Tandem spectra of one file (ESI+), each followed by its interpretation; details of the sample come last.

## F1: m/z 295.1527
Dominant [over 20%]: [295.1526 [C14H24NaO5+ precursor], 237.1107, 235.1323, 205.0833 [C10H14NaO3+ (C4H10O2 lost)], 181.0862 [C10H13O3+ (C4H11NaO2 lost)], 145.1020 [C11H13+ (C3H11NaO5 lost)], 123.1195, 116.1068, 107.0854 [C8H11+ (C6H13NaO5 lost)], 102.0929, 95.0852 [C7H11+]]
Result: Ion formula probably C14H24NaO5+. This spectrum alone may not be enough to confirm it. Confidence 0.74. Elutes at 8.7 min.
Possible structures for C14H24O5 [M+Na]+ (probability): CC(=O)OC1CC(C(C)(C)O)C(OC(C)=O)CC1C: 20%; CC(=O)OCC(C)C1OCC(OC(C)=O)C(C)C1C: 3%; CCC1(C(C)C)OC(OC(C)=O)C(OC(C)=O)C1C: 3%; none of these: 74%

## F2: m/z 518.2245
Dominant [over 20%]: [379.1935 [C21H31O4S+ (C3H9NO3S lost)], 305.1338 [C21H21S+], 281.2274 [C21H29+], 159.1174 [C12H15+], 157.1006 [C12H13+], 149.1328 [C11H17+], 145.1000 [C11H13+]]
Intermediate [5 to 20%]: [500.2170 [C24H38NO6S2+ (H2O lost)], 309.1681, 307.1519, 282.2315, 255.2109 [C19H27+], 233.0800 [C13H13O4+], 225.1608, 213.1644 [C16H21+], 211.1499, 173.1335 [C13H17+], 171.1177 [C13H15+], 161.1313 [C12H17+], 147.1161 [C11H15+], 143.0849 [C11H11+], 133.1004 [C10H13+]]
Result: Ion formula probably C24H40NO7S2+. Confidence 0.50. Elutes at 3.7 min.

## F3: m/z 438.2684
Dominant [over 20%]: [282.2307, 281.2271 [C21H29+ (C3H11NO4S lost)]]
Intermediate [5 to 20%]: [436.2752, 435.2688, 420.2551 [C24H38NO3S+ (H2O lost)], 402.2500 [C24H36NO2S+ (2 H2O lost)], 239.1822 [C15H27S+ (C9H13NO4 lost)], 225.1649 [C17H21+], 213.1646 [C16H21+], 211.1497 [C16H19+], 199.1480 [C15H19+], 187.1495 [C14H19+], 185.1335 [C14H17+], 173.1338 [C13H17+], 171.1166 [C13H15+], 159.1172 [C12H15+], 157.1010 [C12H13+], 145.1008 [C11H13+], 143.0862 [C11H11+], 133.1019 [C10H13+], 121.1019 [C9H13+], 105.0706 [C8H9+]]
Result: Likely formula C24H39NO4S ([M+H]+, ion C24H40NO4S+). Likely class: Steroids and steroid derivatives. Confidence 0.85. Elutes at 4.6 min.

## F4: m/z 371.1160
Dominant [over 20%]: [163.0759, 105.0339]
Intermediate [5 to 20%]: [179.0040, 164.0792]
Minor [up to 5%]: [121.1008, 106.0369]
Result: Tentative formulas, best first: C19H20N2O4P+, score 0.60. The first would be C19H19N2O4P as [M+H]+. Elutes at 6.7 min.

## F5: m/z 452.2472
Dominant [over 20%]: [435.2201 [C24H35O5S+ (NH3 lost)], 327.1760 [C21H27OS+ (C3H11NO4 lost)], 296.2091, 295.2066 [C21H27O+ (C3H11NO4S lost)], 277.1960 [C21H25+ (C3H13NO5S lost)], 253.1935 [C19H25+ (C5H13NO5S lost)], 251.1806 [C19H23+], 211.1475 [C16H19+], 159.1160 [C12H15+], 155.0860 [C12H11+]]
Intermediate [5 to 20%]: [452.2500, 449.2511, 416.2226 [C24H34NO3S+ (2 H2O lost)], 252.1840, 237.1636 [C18H21+], 209.1315 [C16H17+], 171.1175 [C13H15+], 169.1021 [C13H13+], 157.1024 [C12H13+], 145.1000 [C11H13+], 133.1021 [C10H13+], 122.0273 [C3H8NO2S+]]
Result: Likely formula C24H37NO5S ([M+H]+, ion C24H38NO5S+). Likely class: Steroids and steroid derivatives. Confidence 0.73. Elutes at 4.4 min.

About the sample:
Organism: Homo sapiens
Acquired on: maXis
Preparation in this study: Stool swabs extracted in 1:9 water:ethanol overnight at -20 C; milk extracted with methanol (1:4), resuspended in 1:1 methanol:water. C18 UHPLC, Bruker maXis HD qToF, positive mode MS/MS.
Run details: material: infant stool; method: C18 RP-UHPLC, positive mode, Bruker maXis; clinical group: preterm infant
Title: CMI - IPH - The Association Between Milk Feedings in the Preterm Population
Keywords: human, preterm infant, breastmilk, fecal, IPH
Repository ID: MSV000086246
